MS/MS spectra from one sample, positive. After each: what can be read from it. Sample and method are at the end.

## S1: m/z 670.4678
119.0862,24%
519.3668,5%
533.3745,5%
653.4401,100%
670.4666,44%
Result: Ion C40H64NO7+, likely [M+NH4]+ of C40H60O7; structure open. (p = 0.79). Retention 5.4 min.
Ranked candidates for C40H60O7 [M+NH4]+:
- CCCCCCCCCCCCCCCCCC(=O)OCC(O)C1OC(c2ccc(C)cc2)OC2COC(c3ccc(C)cc3)OC21 (0.30)
- CCCCCCCCCCCCCCCCCC(=O)OCC(O)C1OC(c2ccc(C)c(C)c2)OC2COC(c3ccccc3)OC21 (in silico) (0.03)
- CCCCCCCCCCCCCCCC(=O)OCC(O)C1OC(c2ccc(CC)cc2)OC2COC(c3ccc(CC)cc3)OC21 (in silico) (0.03)
- none of these (0.64)
Assigned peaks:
- 670.4666: C40H64NO7+ precursor
- 653.4401: C40H61O7+ loss of NH3
- 519.3668: C31H51O6+ loss of C9H13NO
- 119.0862: C9H11+

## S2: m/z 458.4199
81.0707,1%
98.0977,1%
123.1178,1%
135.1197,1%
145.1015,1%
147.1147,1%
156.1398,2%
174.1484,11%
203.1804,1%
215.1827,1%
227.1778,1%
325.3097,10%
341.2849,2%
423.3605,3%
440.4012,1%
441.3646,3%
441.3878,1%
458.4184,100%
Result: Ion formula probably C27H56NO4+. (p = 0.79). Retention 5.2 min.
Assigned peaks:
- 458.4184: C27H56NO4+ precursor
- 325.3097: C21H41O2+ loss of C6H15NO2
- 203.1804: C15H23+
- 174.1484: C9H20NO2+
- 145.1015: C11H13+
- 123.1178: C9H15+
- 81.0707: C6H9+

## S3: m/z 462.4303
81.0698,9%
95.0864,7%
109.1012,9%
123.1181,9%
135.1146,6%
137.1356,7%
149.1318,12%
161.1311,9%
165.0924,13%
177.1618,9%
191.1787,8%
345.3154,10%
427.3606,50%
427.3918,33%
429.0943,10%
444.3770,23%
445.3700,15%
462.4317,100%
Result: Ion formula probably C30H56NO2+. This scan alone may not settle the call. Retention 5.2 min.

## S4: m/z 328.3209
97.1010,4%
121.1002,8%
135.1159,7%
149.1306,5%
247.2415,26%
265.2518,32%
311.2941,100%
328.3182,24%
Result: Probably FA 18:1 ethyl ester, C20H38O2, as [M+NH4]+. (p = 0.72). Retention 5.2 min.
Assigned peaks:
- 328.3182: C20H42NO2+ precursor
- 311.2941: C20H39O2+ loss of NH3
- 265.2518: C18H33O+ loss of C2H9NO
- 247.2415: C18H31+ loss of C2H11NO2
- 97.1010: C7H13+

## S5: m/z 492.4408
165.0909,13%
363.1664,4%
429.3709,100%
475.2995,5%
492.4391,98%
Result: Formula candidates: C31H58NO3+ 0.71. Under C31H58NO3+: fragments: 429.3709 C29H49O2+, 165.0909 C10H13O2+. Retention 5.4 min.

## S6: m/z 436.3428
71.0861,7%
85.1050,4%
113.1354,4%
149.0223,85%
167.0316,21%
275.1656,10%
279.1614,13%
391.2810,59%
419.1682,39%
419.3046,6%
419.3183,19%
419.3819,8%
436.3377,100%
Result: Precursor loses NH3 to 419.3183. Low-mass fragments fit 71.0861 C5H11+. Retention 5.2 min.

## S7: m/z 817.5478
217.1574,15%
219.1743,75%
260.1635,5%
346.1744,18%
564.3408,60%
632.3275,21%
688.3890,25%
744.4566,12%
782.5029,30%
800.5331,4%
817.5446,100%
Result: Ion C48H73N4O7+, likely [M+NH4]+ of C48H69N3O7; structure open. Class: Benzene and substituted derivatives. (p = 0.74). Retention 5.2 min.
Ranked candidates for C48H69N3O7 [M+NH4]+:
- CC(C)(C)c1cc(Cn2c(=O)n(Cc3cc(C(C)(C)C)c(O)c(C(C)(C)C)c3)c(=O)n(C(O)c3cc(C(C)(C)C)c(O)c(C(C)(C)C)c3)c2=O)cc(C(C)(C)C)c1O (in silico) (0.12)
- CC(C)(C)c1cc(Cn2c(=O)n(Cc3cc(C(C)(C)C)c(O)c(C(C)(C)C)c3)c(=O)n(Cc3cc(C(C)(C)C)c(O)c(C(C)(C)CO)c3)c2=O)cc(C(C)(C)C)c1O (in silico) (0.04)
- none of these (0.84)
Assigned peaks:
- 817.5446: C48H73N4O7+ precursor
- 744.4566: C44H62N3O7+ loss of C4H11N
- 564.3408: C33H46N3O5+
- 219.1743: C15H23O+
- 217.1574: C13H19N3+•

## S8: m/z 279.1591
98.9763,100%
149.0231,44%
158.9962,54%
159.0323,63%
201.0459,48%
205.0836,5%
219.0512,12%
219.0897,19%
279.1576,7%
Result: Probably not a sample metabolite as such: calcium adduct ion, CaC10H27N2O4+. (p = 0.73). Retention 5.2 min.

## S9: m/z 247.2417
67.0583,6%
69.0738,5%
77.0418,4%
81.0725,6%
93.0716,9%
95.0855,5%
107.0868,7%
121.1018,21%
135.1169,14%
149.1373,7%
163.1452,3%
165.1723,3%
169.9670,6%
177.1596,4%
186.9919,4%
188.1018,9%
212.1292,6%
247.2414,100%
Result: Composition C18H31+; not identified further. This scan alone may not settle the call. Retention 5.3 min.

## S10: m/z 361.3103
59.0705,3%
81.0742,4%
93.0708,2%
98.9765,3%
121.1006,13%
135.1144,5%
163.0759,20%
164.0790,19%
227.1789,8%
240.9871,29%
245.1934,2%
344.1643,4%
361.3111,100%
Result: Composition C24H41O2+; not identified further. Another ion of the same compound would help confirm this. Retention 5.2 min.

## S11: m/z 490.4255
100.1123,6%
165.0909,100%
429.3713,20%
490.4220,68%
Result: Formula candidates: C31H56NO3+ 0.87. Under C31H56NO3+: fragment formulas: 429.3713 C29H49O2+, 165.0909 C10H13O2+, 100.1123 C6H14N+. Retention 5.4 min.

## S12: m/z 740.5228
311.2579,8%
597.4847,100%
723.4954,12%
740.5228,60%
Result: Ion C41H75NO8P+, likely [M+NH4]+ of C41H71O8P; structure open. (p = 0.81). Retention 5.3 min.
Ranked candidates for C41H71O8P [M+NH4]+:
- CCCCCC=CCC=CCC=CCC=CCCCC(=O)OC(COC(=O)CCCCCCCC=CCCCCCC)COP(=O)(O)OCC (in silico) (0.11)
- CCC=CCC=CCC=CCC=CCCCCC(=O)OC(COC(=O)CCCCCCCC=CCCCCCCCC)COP(=O)(O)OCC (0.07)
- none of these (0.82)
Assigned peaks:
- 740.5228: C41H75NO8P+ precursor
- 723.4954: C41H72O8P+ loss of NH3
- 311.2579: C19H35O3+

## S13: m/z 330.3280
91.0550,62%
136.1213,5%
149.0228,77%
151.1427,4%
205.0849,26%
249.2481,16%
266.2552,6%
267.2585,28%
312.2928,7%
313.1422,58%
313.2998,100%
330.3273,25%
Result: Ion formula probably C20H42NO2+. The selected precursor is its M+2 isotope peak. Retention 5.3 min.

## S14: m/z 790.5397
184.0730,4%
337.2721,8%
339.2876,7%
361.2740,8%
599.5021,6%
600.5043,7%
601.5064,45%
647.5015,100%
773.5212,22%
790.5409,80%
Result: Ion formula probably C45H77NO8P+. (p = 0.64). Retention 5.3 min.
Assigned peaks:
- 790.5409: C45H77NO8P+ precursor
- 599.5021: C39H67O4+ loss of C6H10NO4P
- 361.2740: C23H37O3+
- 339.2876: C21H39O3+
- 337.2721: C21H37O3+
- 184.0730: C5H15NO4P+

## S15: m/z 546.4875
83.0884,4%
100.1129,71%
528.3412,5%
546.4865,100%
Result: Low-mass fragments fit 100.1129 C6H14N+. Formula candidates: C35H64NO3+ 0.59. If right, neutral C35H63NO3, [M+H]+. Retention 5.4 min.

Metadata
Method: positive mode
Run type: pooled QC
Study: Metabolomics Workbench ST000674 - GNPS - Bmal1-ethanol based diet and liver injury
Tags: Metabolomics Workbench, ST000674, MS analysis
